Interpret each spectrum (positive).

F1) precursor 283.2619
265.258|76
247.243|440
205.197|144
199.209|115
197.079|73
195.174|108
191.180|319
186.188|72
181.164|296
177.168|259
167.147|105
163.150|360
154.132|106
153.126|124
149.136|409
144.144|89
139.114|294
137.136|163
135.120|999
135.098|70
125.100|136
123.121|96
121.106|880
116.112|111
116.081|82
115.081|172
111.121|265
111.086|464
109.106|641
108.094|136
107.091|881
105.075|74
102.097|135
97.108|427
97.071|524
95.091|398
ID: The ion is C18H35O2+. A better scan would help confirm this. Some main peaks are unassigned, so the spectrum may be mixed. tR 466 s.

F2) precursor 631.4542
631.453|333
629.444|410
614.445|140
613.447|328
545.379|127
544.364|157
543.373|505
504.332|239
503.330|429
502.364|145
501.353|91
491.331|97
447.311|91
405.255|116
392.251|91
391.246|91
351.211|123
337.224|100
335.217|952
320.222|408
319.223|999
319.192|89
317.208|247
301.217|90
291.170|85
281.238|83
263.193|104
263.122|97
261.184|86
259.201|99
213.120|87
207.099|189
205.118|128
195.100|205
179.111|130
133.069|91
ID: Mass differences fit H2O to 613.447. tR 472 s.

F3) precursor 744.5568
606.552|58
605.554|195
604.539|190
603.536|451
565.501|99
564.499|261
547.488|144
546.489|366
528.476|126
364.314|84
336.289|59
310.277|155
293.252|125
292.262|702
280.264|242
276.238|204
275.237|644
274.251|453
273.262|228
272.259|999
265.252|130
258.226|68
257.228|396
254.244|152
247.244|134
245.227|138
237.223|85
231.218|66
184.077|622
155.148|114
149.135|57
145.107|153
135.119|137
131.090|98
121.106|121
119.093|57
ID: Mass differences fit C6H12O6 to 564.499. By mass alone: 135.119 C10H15+. tR 472 s.

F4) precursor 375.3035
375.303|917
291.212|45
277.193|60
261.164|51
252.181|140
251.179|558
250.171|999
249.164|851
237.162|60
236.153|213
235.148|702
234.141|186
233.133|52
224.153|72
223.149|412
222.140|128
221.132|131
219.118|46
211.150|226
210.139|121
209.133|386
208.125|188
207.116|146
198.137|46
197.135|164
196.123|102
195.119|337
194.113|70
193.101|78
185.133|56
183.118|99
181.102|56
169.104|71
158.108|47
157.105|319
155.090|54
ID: Tentative formulas, best first: C28H39+ (score 0.76, explains 70%). If C28H39+: fragment formulas: 291.212 C22H27+, 261.164 C20H21+, 249.164 C19H21+, 235.148 C18H19+, 233.133 C18H17+, 223.149 C17H19+, 221.132 C17H17+, 219.118 C17H15+, 211.150 C16H19+, 209.133 C16H17+, 197.135 C15H17+, 195.119 C15H15+, 193.101 C15H13+, 185.133 C14H17+, 183.118 C14H15+, 181.102 C14H13+. tR 477 s.

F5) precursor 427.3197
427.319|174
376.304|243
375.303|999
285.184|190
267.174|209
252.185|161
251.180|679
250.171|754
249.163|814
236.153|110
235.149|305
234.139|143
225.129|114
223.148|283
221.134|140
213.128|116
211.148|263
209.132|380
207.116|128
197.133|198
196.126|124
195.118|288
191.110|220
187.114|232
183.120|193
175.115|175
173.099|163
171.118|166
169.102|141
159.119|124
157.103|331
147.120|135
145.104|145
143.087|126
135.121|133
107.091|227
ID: Best ion formula, uncertain: C28H43O3+. A better scan would help confirm this. tR 477 s.

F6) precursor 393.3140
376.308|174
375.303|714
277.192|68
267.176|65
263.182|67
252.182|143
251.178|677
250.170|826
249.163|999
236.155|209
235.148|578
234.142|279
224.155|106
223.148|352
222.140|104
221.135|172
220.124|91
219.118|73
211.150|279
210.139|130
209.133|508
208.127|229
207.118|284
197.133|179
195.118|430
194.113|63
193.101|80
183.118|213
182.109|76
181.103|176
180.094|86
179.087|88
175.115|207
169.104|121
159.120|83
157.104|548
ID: Best ion formula, uncertain: C28H41O+. tR 478 s.

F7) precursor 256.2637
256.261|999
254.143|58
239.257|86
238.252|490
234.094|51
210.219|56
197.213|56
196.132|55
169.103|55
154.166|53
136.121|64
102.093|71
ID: By mass alone: 102.093 C5H12NO+. tR 479 s.

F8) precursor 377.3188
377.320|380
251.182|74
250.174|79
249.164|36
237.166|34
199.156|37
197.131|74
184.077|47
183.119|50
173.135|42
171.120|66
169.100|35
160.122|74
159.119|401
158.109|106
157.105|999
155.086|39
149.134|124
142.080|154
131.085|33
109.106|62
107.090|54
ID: Best ion formula, uncertain: C28H41+. A better scan would help confirm this. Some main peaks are unassigned, so the spectrum may be mixed. tR 483 s.

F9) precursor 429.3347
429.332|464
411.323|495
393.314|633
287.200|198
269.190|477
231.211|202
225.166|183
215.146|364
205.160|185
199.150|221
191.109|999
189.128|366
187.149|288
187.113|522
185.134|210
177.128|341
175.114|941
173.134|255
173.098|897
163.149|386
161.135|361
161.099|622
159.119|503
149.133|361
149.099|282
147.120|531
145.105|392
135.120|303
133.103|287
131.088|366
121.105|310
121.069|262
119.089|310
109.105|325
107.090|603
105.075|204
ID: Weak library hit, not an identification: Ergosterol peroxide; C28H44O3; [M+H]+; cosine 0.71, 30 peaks. By mass alone: 173.134 C13H17+, 163.149 C12H19+, 149.133 C11H17+. tR 486 s.

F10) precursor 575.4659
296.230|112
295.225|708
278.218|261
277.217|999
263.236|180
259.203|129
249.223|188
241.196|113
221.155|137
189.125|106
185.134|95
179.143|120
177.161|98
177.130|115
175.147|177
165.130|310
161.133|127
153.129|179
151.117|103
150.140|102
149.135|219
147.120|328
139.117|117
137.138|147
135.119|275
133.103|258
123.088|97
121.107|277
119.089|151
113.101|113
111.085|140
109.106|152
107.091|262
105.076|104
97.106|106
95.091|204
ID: By mass alone: 161.133 C12H17+, 153.129 C10H17O+, 133.103 C10H13+. tR 490 s.

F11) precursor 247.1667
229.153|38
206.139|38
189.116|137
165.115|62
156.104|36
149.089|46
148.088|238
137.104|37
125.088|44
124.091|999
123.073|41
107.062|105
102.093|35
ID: Best ion formula, uncertain: C12H19N6+. This spectrum alone may not be enough to confirm it. Some main peaks are unassigned, so the spectrum may be mixed. tR 491 s.

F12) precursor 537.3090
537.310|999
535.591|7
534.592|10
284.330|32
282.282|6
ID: Best ion formula, uncertain: C31H47NaO4P+. Another ion of the same compound would help confirm this. tR 494 s.

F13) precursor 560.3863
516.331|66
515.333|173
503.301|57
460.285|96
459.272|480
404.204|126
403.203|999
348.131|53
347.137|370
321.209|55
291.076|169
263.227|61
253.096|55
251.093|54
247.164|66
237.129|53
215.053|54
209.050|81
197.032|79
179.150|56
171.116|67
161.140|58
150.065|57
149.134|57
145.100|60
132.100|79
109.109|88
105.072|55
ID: Mass differences fit C2H7N to 515.333. By mass alone: 161.140 C6H17N4O+, 149.134 C11H17+. tR 496 s.

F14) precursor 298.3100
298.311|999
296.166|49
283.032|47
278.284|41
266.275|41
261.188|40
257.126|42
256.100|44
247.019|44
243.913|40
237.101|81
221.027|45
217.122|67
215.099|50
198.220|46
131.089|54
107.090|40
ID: The ion is C19H40NO+. tR 499 s.

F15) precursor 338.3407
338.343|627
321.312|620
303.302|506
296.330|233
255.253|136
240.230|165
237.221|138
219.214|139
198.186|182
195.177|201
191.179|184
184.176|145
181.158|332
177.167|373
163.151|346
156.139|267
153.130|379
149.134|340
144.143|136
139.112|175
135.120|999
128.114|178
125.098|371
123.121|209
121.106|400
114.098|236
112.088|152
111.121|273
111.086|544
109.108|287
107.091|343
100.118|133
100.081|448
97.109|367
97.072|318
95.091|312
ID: The ion is C22H44NO+. Some main peaks are unassigned, so the spectrum may be mixed. tR 507 s.

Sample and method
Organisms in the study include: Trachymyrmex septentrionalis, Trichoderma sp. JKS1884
MS platform: maXis
Study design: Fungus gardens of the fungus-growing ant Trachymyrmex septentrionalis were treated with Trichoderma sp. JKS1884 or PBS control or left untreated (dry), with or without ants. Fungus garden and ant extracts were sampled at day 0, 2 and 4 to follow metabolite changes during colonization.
Run details: extract: dichloromethane:methanol 2:1; time: day 2; material: fungus garden; treatment: PBS control
Study: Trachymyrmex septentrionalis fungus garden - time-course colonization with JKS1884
